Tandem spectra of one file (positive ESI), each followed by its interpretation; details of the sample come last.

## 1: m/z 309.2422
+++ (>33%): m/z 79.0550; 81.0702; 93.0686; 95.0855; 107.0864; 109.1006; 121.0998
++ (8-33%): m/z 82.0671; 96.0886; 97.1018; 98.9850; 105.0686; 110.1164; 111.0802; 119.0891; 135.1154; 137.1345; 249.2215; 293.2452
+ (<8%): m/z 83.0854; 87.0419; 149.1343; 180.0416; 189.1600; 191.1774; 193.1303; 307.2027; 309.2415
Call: Ion formula C19H33O3+; adduct and structure open. This scan alone may not settle the call. Estimated probability 0.98. Retention 251 s.
Chance of each structure for C19H34O4 [M+H-H2O]+: Avocadyne Acetate, C#CCCCCCCCCCCCC(O)CC(O)COC(C)=O 0.10; not listed 0.90
Annotated peaks: 79.0550: C6H7+; 81.0702: C6H9+; 83.0854: C6H11+; 95.0855: C7H11+; 97.1018: C7H13+; 107.0864: C8H11+; 109.1006: C8H13+; 111.0802: C7H11O+; 249.2215: C17H29O+; 309.2415: C19H33O3+ precursor

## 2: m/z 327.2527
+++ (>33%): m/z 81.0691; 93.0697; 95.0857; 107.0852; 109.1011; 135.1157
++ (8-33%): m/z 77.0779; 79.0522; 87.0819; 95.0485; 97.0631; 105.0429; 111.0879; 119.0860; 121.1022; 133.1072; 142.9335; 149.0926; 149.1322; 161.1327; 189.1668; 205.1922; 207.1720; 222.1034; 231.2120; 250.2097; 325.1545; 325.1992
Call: C19H35O4+; most likely C19H34O4 as [M+H]+. No structure assigned. Likely class: Fatty Acyls. Estimated probability 0.77. Retention 252 s.
Chance of each structure for C19H34O4 [M+H]+: Avocadyne Acetate, C#CCCCCCCCCCCCC(O)CC(O)COC(C)=O 0.30; 1,2-dihydroxyheptadec-16-yn-4-yl acetate, C#CCCCCCCCCCCCC(CC(O)CO)OC(C)=O 0.05; not listed 0.65
Annotated peaks: 81.0691: C6H9+; 93.0697: C7H9+; 95.0485: C6H7O+; 95.0857: C7H11+; 107.0852: C8H11+; 109.1011: C8H13+; 119.0860: C9H11+; 149.1322: C11H17+; 161.1327: C12H17+

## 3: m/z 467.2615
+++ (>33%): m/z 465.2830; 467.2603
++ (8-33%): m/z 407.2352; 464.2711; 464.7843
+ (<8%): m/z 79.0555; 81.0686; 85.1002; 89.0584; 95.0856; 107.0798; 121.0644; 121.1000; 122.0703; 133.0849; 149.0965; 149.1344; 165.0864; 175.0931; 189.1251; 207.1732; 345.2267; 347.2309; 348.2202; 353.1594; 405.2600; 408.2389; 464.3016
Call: Fragments with one fitting formula: 149.0965 C10H13O+, 121.0644 C8H9O+, 95.0856 C7H11+. No confident formula. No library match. Retention 257 s.

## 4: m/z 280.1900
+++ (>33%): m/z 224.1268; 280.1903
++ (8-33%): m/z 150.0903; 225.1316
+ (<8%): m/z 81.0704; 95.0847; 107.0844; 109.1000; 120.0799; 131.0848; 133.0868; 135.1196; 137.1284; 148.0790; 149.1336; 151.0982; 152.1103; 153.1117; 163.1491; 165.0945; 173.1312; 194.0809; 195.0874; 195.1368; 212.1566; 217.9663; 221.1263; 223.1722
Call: Ion formula C16H26NO3+; adduct and structure open. This scan alone may not settle the call. Retention 258 s.

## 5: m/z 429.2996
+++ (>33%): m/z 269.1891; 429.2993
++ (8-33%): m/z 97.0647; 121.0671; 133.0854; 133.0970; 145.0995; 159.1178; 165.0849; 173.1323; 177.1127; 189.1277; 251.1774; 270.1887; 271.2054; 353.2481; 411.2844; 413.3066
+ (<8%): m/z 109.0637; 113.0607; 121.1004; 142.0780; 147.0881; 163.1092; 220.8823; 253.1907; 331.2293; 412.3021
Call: Ion formula C27H41O4+; adduct and structure open. Retention 258 s.

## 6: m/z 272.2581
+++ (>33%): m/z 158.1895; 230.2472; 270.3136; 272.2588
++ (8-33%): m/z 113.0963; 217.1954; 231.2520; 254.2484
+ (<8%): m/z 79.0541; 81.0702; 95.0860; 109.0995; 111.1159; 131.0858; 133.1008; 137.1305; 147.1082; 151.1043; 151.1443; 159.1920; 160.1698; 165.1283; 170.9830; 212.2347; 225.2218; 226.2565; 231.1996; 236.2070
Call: [M+H]+ of C16H33NO2; a weak lead is N-dodecyl-N-(2-hydroxyethyl)acetamide, CCCCCCCCCCCCN(CCO)C(C)=O or something close to it. Likely class: Carboxylic acids and derivatives. This scan alone may not settle the call. Estimated probability 0.64. Retention 263 s.
Chance of each structure for C16H33NO2 [M+H]+: N-dodecyl-N-(2-hydroxyethyl)acetamide, CCCCCCCCCCCCN(CCO)C(C)=O 0.64; not listed 0.36
Annotated peaks: 81.0702: C6H9+; 95.0860: C7H11+; 113.0963: C7H13O+; 158.1895: C10H24N+; 225.2218: C15H29O+; 230.2472: C14H32NO+; 254.2484: C16H32NO+; 272.2588: C16H34NO2+ precursor

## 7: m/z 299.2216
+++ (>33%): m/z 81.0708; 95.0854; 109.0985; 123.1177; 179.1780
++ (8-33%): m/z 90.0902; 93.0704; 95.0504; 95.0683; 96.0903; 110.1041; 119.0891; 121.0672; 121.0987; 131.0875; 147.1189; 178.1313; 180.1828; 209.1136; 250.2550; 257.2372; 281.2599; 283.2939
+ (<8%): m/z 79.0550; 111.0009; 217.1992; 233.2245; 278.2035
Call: Ion formula probably C17H31O4+. Retention 266 s.

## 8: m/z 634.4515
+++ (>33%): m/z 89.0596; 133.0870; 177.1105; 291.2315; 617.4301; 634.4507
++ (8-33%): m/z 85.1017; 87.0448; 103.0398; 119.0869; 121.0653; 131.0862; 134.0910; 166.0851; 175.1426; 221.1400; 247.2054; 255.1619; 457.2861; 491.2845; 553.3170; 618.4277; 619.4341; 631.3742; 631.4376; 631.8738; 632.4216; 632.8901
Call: Ion formula C33H64NO10+; adduct and structure open. Retention 266 s.

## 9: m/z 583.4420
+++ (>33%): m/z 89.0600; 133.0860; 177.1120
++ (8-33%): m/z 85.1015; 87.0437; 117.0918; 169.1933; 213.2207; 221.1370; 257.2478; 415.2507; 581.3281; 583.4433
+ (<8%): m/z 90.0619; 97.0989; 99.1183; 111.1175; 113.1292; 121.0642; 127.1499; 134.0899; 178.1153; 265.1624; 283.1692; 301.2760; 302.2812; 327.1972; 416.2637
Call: [M+H]+ of C30H62O10; a weak lead is Polidocanol, CCCCCCCCCCCCOCCOCCOCCOCCOCCOCCOCCOCCOCCO or something close to it. Likely class: Organooxygen compounds. Estimated probability 0.57. Retention 272 s.
Chance of each structure for C30H62O10 [M+H]+: Polidocanol, CCCCCCCCCCCCOCCOCCOCCOCCOCCOCCOCCOCCOCCO 0.57; not listed 0.43
Annotated peaks: 85.1015: C6H13+; 87.0437: C4H7O2+; 89.0600: C4H9O2+; 117.0918: C6H13O2+; 133.0860: C6H13O3+; 177.1120: C8H17O4+; 213.2207: C14H29O+; 257.2478: C16H33O2+; 583.4433: C30H63O10+ precursor

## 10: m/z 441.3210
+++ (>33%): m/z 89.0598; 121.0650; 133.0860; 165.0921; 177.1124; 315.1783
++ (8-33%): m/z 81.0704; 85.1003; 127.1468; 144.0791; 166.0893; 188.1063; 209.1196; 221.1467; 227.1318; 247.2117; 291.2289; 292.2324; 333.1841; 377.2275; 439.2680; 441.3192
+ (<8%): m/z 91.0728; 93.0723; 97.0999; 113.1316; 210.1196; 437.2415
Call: Fragments with one fitting formula: 133.0860 C6H13O3+, 121.0650 C8H9O+, 89.0598 C4H9O2+, 81.0704 C6H9+. Possible markers: 133.0860 (polyethylene glycol unit), 89.0598 (polyethylene glycol unit). No confident formula. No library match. Retention 279 s.

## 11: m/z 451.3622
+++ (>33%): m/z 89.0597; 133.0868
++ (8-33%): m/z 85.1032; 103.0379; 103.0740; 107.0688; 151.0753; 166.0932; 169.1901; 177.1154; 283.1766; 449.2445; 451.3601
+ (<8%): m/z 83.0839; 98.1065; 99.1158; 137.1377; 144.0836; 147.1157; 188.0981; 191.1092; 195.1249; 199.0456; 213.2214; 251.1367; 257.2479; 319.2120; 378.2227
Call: C24H51O7+; most likely C24H50O7 as [M+H]+. No structure assigned. Likely class: Organooxygen compounds. Estimated probability 0.87. Retention 282 s.
Chance of each structure for C24H50O7 [M+H]+: Hexaethylene glycol monododecyl ether, CCCCCCCCCCCCOCCOCCOCCOCCOCCOCCO 0.39; CCCCCCCCOCCOCCOCCOCCOCCOCCCCCCO 0.05; CCCCCCCCCCCCC(O)COCCOCCOCCOCCOCCO 0.04; not listed 0.52
Annotated peaks: 151.0753: C9H11O2+; 213.2214: C14H29O+; 257.2479: C16H33O2+; 451.3601: C24H51O7+ precursor

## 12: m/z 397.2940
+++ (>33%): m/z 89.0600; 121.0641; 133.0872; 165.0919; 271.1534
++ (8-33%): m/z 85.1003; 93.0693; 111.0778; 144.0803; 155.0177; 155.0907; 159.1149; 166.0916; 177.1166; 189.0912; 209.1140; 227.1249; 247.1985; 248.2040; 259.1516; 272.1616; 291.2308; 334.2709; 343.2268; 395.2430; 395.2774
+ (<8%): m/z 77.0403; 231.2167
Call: [M+H]+ of C23H40O5; a weak lead is CCCCCCC(C)(C)c1ccc(OCCOCCOCCOCCO)cc1 or something close to it. Estimated probability 0.50. Retention 283 s.
Chance of each structure for C23H40O5 [M+H]+: CCCCCCC(C)(C)c1ccc(OCCOCCOCCOCCO)cc1 0.38; CCCC(C)(CC(C)C)c1ccc(OCCOCCOCCOCCO)cc1 0.05; CCC(C)CCC(CC)c1ccc(OCCOCCOCCOCCO)cc1 0.04; not listed 0.53
Annotated peaks: 85.1003: C6H13+; 93.0693: C7H9+; 121.0641: C8H9O+; 165.0919: C10H13O2+; 189.0912: C12H13O2+; 271.1534: C14H23O5+; 291.2308: C19H31O2+

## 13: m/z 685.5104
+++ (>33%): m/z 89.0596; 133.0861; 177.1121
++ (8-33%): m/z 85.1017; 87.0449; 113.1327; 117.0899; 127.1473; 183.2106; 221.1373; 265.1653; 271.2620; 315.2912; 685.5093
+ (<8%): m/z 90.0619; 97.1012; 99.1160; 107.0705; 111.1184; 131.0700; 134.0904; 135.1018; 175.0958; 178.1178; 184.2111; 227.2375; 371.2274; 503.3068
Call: [M+H]+ of C35H72O12; a weak lead is CCCCCCCCCCCCCOCCOCCOCCOCCOCCOCCOCCOCCOCCOCCOCCO or something close to it. Likely class: Organooxygen compounds. Estimated probability 0.51. Retention 286 s.
Chance of each structure for C35H72O12 [M+H]+: CCCCCCCCCCCCCOCCOCCOCCOCCOCCOCCOCCOCCOCCOCCOCCO 0.28; CC(C)CCCCCCCCCCOCCOCCOCCOCCOCCOCCOCCOCCOCCOCCOCCO 0.04; not listed 0.68
Annotated peaks: 85.1017: C6H13+; 87.0449: C4H7O2+; 89.0596: C4H9O2+; 97.1012: C7H13+; 99.1160: C7H15+; 107.0705: C4H11O3+; 113.1327: C8H17+; 127.1473: C9H19+; 131.0700: C6H11O3+; 133.0861: C6H13O3+; 175.0958: C8H15O4+; 177.1121: C8H17O4+; 183.2106: C13H27+; 227.2375: C15H31O+; 265.1653: C12H25O6+; 503.3068: C22H47O12+; 685.5093: C35H73O12+ precursor

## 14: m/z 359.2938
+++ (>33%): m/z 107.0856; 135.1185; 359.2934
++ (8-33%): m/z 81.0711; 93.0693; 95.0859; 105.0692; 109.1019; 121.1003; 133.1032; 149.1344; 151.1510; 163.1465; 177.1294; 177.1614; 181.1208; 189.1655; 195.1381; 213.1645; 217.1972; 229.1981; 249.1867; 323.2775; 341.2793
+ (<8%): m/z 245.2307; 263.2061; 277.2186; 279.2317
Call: Ion formula C24H39O2+; adduct and structure open. This scan alone may not settle the call. Retention 288 s.

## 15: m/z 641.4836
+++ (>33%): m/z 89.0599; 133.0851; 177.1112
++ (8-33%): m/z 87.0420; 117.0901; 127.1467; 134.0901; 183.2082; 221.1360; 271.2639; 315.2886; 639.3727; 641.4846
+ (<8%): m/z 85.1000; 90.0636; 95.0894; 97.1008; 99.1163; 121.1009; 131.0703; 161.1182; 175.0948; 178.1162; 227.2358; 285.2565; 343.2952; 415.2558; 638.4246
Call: Ion formula probably C33H69O11+. The call may need more than this one scan. Estimated probability 0.61. Retention 290 s.
Chance of each structure for C33H68O11 [M+H]+: C13-Alcohol-10-ethoxylate, CCCCCCCCCCCCCOCCOCCOCCOCCOCCOCCOCCOCCOCCOCCO 0.25; not listed 0.75
Annotated peaks: 89.0599: C4H9O2+; 97.1008: C7H13+; 99.1163: C7H15+; 117.0901: C6H13O2+; 121.1009: C9H13+; 131.0703: C6H11O3+; 133.0851: C6H13O3+; 177.1112: C8H17O4+; 271.2639: C17H35O2+; 315.2886: C19H39O3+; 641.4846: C33H69O11+ precursor

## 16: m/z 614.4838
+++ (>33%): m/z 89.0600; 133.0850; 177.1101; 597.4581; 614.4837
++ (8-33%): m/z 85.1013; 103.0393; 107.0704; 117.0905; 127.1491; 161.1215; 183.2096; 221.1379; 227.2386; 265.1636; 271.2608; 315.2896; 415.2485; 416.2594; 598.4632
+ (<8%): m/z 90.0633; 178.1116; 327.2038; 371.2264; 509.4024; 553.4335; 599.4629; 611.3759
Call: Ion formula probably C31H68NO10+. Another ion of the same compound would help confirm this. Estimated probability 0.78. Retention 293 s.
Annotated peaks: 85.1013: C6H13+; 89.0600: C4H9O2+; 103.0393: C4H7O3+; 107.0704: C4H11O3+; 117.0905: C6H13O2+; 127.1491: C9H19+; 133.0850: C6H13O3+; 221.1379: C10H21O5+; 265.1636: C12H25O6+; 315.2896: C19H39O3+; 371.2264: C16H35O9+; 597.4581: C31H65O10+; 614.4837: C31H68NO10+ precursor

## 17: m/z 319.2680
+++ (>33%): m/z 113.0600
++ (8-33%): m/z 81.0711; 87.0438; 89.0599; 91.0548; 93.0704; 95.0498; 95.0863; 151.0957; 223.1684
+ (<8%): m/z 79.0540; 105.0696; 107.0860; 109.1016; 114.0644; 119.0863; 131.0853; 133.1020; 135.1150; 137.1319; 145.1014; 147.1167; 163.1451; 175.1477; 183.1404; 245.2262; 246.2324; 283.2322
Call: Fragments with one fitting formula: 113.0600 C6H9O2+, 109.1016 C8H13+, 105.0696 C8H9+, 93.0704 C7H9+, 91.0548 C7H7+, 89.0599 C4H9O2+, 87.0438 C4H7O2+, 79.0540 C6H7+. Possible markers: 89.0599 (polyethylene glycol unit). No confident formula. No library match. Retention 295 s.

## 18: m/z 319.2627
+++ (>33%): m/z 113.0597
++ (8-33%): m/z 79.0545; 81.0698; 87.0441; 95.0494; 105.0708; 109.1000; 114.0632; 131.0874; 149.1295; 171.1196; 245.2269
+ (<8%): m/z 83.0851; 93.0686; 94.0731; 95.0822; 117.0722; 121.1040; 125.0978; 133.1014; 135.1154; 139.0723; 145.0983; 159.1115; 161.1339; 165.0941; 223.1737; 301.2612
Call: Ion formula C21H35O2+; adduct and structure open. This scan alone may not settle the call. Estimated probability 0.98. Retention 297 s.
Annotated peaks: 79.0545: C6H7+; 81.0698: C6H9+; 83.0851: C6H11+; 87.0441: C4H7O2+; 95.0494: C6H7O+; 105.0708: C8H9+; 113.0597: C6H9O2+; 133.1014: C10H13+; 245.2269: C18H29+

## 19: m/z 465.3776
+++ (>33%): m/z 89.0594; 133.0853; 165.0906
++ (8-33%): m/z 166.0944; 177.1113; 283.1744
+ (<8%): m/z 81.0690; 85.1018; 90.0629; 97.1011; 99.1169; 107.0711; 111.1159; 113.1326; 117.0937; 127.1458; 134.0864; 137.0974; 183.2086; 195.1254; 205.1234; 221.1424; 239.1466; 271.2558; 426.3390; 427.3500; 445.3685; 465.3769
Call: [M+H]+ of C25H52O7; a weak lead is CCCCCCCCCCCCCOCCOCCOCCOCCOCCOCCO or something close to it. Likely class: Organooxygen compounds. Estimated probability 0.50. Retention 301 s.
Chance of each structure for C25H52O7 [M+H]+: CCCCCCCCCCCCCOCCOCCOCCOCCOCCOCCO 0.38; CC(C)CCCCCCCCCCOCCOCCOCCOCCOCCOCCO 0.06; not listed 0.56
Annotated peaks: 85.1018: C6H13+; 99.1169: C7H15+; 107.0711: C4H11O3+; 113.1326: C8H17+; 165.0906: C10H13O2+; 283.1744: C12H27O7+; 465.3769: C25H53O7+ precursor

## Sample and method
Sample origin: Homo sapiens
Mass spectrometer: maXis
Preparation in this study: Fecal extracts analysed by untargeted LC-MS/MS on a Bruker maXis qTOF mass spectrometer.
Material: feces
Method: maXis qTOF LC-MS/MS
Plant types per week: fewer than 5
Project: Feature-Based Molecular Networking Workshop - American Gut subset with metadata for plant consumption
